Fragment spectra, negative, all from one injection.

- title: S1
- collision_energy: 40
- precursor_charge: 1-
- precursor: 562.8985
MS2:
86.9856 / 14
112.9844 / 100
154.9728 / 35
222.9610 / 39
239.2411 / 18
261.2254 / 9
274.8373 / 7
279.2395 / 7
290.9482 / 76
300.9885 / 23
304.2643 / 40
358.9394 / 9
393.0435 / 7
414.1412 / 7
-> Likely inorganic or metal-containing ion. Estimated probability 0.80. Eluted at 11.0 min.

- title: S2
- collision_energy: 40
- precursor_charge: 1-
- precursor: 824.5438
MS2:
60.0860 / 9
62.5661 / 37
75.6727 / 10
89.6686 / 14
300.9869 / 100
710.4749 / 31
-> Ion formula C45H79NO10P-; adduct and structure open. This scan alone may not settle the call. Eluted at 11.0 min.

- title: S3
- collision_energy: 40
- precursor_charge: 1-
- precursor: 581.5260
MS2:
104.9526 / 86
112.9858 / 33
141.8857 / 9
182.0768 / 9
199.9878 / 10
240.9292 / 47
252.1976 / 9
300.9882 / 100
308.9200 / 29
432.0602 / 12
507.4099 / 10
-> Likely inorganic or metal-containing ion. Estimated probability 0.80. The spectrum may be mixed. Eluted at 10.9 min.

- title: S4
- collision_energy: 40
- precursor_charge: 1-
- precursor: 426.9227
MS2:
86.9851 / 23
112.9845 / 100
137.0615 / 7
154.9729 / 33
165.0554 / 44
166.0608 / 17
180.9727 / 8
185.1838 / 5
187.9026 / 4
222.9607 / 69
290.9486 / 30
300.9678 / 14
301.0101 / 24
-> Likely inorganic or metal-containing ion. Estimated probability 0.80. Eluted at 10.9 min.

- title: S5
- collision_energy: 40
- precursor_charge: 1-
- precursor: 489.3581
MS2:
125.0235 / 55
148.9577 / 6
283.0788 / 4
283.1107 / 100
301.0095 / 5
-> Tentative composition C30H49O5-. Much of the strong signal is not assigned to this ion. The spectrum may be mixed. Eluted at 11.0 min.

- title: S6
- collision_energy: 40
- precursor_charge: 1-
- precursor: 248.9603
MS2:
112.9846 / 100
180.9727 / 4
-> Likely salt cluster ion: C4O4F6Na-. Estimated probability 0.97. Eluted at 10.9 min.

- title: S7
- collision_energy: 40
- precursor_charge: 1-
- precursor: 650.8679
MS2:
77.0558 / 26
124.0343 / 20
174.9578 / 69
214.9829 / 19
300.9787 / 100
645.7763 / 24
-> Likely inorganic or metal-containing ion. Estimated probability 0.65. Eluted at 10.9 min.

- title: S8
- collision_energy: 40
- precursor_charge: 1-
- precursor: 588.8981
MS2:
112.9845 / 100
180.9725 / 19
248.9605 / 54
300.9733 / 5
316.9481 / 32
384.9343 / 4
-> Likely inorganic or metal-containing ion. Estimated probability 0.80. Eluted at 11.0 min.

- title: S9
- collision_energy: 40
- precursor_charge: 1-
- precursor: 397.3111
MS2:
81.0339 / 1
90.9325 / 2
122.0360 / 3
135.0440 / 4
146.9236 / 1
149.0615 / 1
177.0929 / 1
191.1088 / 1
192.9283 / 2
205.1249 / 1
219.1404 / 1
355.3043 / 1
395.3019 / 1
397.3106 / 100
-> C27H41O2-; most likely C27H42O2 as [M-H]-. No structure assigned. Eluted at 11.0 min.

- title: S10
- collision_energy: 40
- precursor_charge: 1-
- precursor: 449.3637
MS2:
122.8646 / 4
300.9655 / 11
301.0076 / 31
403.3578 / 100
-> Tentative composition C28H49O4-. This ion alone may not settle the call. Eluted at 11.0 min.

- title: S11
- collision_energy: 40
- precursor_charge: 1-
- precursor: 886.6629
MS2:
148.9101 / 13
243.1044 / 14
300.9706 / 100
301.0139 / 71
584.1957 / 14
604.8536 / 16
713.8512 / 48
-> Tentative composition C49H92NO12-. This ion alone may not settle the call. Eluted at 11.0 min.

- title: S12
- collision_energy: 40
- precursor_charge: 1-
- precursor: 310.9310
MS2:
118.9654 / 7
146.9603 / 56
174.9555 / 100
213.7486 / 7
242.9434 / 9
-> Likely inorganic or metal-containing ion. Estimated probability 0.80. Eluted at 11.0 min.

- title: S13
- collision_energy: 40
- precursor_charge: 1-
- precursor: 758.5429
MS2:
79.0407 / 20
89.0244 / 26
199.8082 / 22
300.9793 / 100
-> Tentative composition C41H76NO11-. This ion alone may not settle the call. Much of the strong signal is not assigned to this ion. The spectrum may be mixed. Eluted at 11.0 min.

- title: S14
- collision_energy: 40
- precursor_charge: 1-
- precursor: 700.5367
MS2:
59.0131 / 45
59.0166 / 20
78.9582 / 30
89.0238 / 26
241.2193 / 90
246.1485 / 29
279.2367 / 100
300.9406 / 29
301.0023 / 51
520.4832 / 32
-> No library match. No formula scored well. The spectrum may be mixed. Eluted at 11.0 min.

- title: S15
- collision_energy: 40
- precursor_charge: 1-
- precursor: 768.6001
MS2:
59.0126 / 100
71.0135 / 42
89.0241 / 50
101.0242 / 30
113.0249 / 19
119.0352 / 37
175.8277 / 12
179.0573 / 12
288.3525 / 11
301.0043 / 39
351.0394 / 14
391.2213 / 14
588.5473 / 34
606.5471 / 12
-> Probably HexCer 38:2;O3, C44H83NO9, as [M-H]-. Estimated probability 0.89. Eluted at 11.0 min.
Assigned peaks: 588.5473 C42H70N- | 179.0573 C9H9NO3-• | 101.0242 C4H5O3- | 89.0241 C3H5O3- | 71.0135 C3H3O2- | 59.0126 C2H3O2-

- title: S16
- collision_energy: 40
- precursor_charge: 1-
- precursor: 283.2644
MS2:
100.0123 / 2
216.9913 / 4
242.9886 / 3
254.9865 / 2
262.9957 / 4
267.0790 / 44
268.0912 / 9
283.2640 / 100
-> Tentative composition C18H35O2-. The spectrum may be mixed. Eluted at 11.0 min.

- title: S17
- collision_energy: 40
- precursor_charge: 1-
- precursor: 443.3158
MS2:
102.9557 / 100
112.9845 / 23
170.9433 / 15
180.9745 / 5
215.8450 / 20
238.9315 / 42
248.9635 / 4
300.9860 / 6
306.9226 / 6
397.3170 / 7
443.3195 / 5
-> Ion formula C28H43O4-; adduct and structure open. This ion alone may not settle the call. Much of the strong signal is not assigned to this ion. The spectrum may be mixed. Eluted at 11.0 min.

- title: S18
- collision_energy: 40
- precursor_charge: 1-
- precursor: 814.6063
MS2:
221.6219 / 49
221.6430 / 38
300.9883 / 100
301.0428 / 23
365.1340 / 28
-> Tentative composition C45H84NO11-. This ion alone may not settle the call. Eluted at 11.0 min.

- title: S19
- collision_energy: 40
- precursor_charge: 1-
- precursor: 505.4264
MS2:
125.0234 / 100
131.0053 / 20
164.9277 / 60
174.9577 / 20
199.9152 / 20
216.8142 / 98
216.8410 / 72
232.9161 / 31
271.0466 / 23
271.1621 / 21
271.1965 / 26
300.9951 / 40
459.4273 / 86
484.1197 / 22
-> Tentative composition C32H57O4-. This ion alone may not settle the call. Much of the strong signal is not assigned to this ion. Eluted at 11.0 min.

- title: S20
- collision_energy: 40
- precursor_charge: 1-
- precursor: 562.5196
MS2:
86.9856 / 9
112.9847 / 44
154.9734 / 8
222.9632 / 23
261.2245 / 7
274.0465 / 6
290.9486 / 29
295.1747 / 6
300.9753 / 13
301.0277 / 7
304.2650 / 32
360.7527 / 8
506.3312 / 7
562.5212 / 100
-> Likely inorganic or metal-containing ion. Estimated probability 0.80. The spectrum may be mixed. Eluted at 11.0 min.

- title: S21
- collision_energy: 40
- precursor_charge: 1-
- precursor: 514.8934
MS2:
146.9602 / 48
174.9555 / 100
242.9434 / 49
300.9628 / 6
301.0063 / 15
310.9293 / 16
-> Likely inorganic or metal-containing ion. This scan alone may not settle the call. Estimated probability 0.78. Eluted at 11.0 min.

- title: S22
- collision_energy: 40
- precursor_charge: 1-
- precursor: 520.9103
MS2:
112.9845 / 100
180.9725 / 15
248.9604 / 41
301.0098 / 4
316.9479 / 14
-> Likely inorganic or metal-containing ion. Estimated probability 0.80. Eluted at 10.9 min.

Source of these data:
Species: Triticum aestivum
MS platform: Thermo Q Exactive HF-X Orbitrap
Strain: Zhengmai 7698
Method: negative polarity, C18
Material: grain
Extract: 80% methanol
This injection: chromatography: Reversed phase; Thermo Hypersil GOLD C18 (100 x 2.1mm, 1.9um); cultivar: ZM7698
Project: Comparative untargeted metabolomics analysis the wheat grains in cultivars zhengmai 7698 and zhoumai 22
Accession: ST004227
